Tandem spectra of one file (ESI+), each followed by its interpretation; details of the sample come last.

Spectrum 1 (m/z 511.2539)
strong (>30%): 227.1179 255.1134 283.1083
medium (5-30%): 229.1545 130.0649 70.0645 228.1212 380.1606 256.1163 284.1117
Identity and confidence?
C27H35N4O6+; most likely C27H34N4O6 as [M+H]+. No structure assigned. RT = 418 s

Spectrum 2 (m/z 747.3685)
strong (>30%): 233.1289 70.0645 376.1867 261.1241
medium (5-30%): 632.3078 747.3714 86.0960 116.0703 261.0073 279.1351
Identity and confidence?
C39H51N6O9+; most likely C39H50N6O9 as [M+H]+. No structure assigned. Confidence 0.99. RT = 420 s.
Possible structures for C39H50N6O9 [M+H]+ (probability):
CC(C)CC(NC(=O)C(Cc1ccccc1)NC(=O)C1CCC(=O)N1)C(=O)N1CCCC1C(=O)NC(Cc1ccc(O)cc1)C(=O)N1CCCC1C(=O)O (in silico) (0.16)
other (0.84)
Fragment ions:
m/z 70.0645 C4H8N+
m/z 86.0960 C5H12N+
m/z 116.0703 C5H10NO2+
m/z 261.1241 C17H15N3+•
m/z 747.3714 C39H51N6O9+ precursor

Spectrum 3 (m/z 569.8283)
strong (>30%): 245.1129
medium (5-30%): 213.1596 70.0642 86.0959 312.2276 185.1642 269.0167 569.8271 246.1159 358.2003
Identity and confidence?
Small ions: 86.0959 C5H12N+, 70.0642 C4H8N+. Often a marker: 86.0959 (leucine or isoleucine immonium), 70.0642 (proline immonium); isomers are possible. RT = 422 s

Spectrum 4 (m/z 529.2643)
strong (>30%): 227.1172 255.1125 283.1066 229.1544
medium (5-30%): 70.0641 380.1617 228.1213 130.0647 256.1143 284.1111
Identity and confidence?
Ion formula probably C27H37N4O7+. Another ion of the same compound would help confirm this. Confidence 0.88. RT = 422 s.
Fragment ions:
m/z 70.0641 C4H8N+
m/z 130.0647 C9H8N+
m/z 227.1172 C14H15N2O+
m/z 229.1544 C11H21N2O3+
m/z 255.1125 C15H15N2O2+
m/z 283.1066 C16H15N2O3+

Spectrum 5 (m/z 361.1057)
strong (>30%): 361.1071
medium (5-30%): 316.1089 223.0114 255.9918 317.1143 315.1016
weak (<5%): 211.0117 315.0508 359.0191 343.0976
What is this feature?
C22H17O5+; most likely C22H16O5 as [M+H]+. No structure assigned. RT = 425 s

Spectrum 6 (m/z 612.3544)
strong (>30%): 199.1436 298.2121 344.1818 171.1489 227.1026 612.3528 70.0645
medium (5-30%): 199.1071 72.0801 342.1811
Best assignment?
Small ions: 171.1489 C9H19N2O+, 72.0801 C4H10N+, 70.0645 C4H8N+. Often a marker: 70.0645 (proline immonium); isomers are possible. RT = 426 s

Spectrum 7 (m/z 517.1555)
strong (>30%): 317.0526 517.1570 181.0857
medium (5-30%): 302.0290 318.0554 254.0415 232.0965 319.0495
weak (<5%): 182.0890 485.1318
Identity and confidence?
C24H29N4O5S2+; most likely C24H28N4O5S2 as [M+H]+. No structure assigned. Confidence 0.70. RT = 431 s.
Fragment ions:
m/z 181.0857 C10H13O3+
m/z 232.0965 C13H14NO3+
m/z 254.0415 C10H12N3OS2+
m/z 302.0290 C15H12NO2S2+
m/z 317.0526 C16H15NO2S2+•
m/z 517.1570 C24H29N4O5S2+ precursor

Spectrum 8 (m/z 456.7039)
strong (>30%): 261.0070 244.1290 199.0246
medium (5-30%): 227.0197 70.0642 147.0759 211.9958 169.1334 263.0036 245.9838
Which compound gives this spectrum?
Small ions: 169.1334 C9H17N2O+, 147.0759 C5H11N2O3+, 70.0642 C4H8N+. Often a marker: 70.0642 (proline immonium); isomers are possible. RT = 434 s

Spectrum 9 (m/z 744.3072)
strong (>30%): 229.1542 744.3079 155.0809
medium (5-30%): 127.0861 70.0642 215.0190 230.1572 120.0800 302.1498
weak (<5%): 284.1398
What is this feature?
Small ions: 155.0809 C7H11N2O2+, 127.0861 C6H11N2O+, 120.0800 C8H10N+, 70.0642 C4H8N+. RT = 436 s

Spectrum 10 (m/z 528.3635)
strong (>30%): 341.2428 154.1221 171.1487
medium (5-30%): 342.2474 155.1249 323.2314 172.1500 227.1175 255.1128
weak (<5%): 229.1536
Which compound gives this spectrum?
Small ions: 171.1487 C9H19N2O+, 154.1221 C9H16NO+. RT = 436 s

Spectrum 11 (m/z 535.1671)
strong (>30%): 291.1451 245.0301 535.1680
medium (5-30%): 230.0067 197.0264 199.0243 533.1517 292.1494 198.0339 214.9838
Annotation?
Ion formula probably C24H31N4O6S2+. Another ion of the same compound would help confirm this. Confidence 0.65. RT = 441 s.
Fragment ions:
m/z 197.0264 C9H9O3S+
m/z 535.1680 C24H31N4O6S2+ precursor

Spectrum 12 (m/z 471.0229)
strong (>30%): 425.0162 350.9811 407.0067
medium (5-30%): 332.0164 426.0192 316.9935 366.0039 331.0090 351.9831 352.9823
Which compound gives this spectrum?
Neutral losses: CH2O2 to 425.0162, CH2O2 + H2O to 407.0067. RT = 448 s

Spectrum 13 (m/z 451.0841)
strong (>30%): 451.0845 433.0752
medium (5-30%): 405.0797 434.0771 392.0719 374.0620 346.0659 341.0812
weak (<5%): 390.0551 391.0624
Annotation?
Neutral losses: CH2O2 to 405.0797, C2H4O2 to 391.0624. Ranked ion formulas (unconfirmed): C25H15N4O3S+, score 0.14; C19H14F3N4O6+, score 0.09. RT = 453 s

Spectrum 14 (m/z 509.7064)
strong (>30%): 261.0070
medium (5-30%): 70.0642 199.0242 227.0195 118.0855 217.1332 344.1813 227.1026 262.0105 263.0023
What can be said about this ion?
Small ions: 118.0855 C5H12NO2+, 70.0642 C4H8N+. Often a marker: 70.0642 (proline immonium); isomers are possible. RT = 457 s

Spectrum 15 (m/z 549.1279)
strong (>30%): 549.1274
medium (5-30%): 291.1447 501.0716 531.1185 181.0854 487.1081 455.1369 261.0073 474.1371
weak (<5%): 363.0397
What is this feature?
Neutral losses: H2O to 531.1185. RT = 458 s

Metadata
Sample origin: Burkholderia cenocepacia
Acquired on: impact II
Extract: C18 SPE
Method: positive mode, impact II
Genotype: wild type
Medium: M9 minimal medium
Strain: J2315
Dataset: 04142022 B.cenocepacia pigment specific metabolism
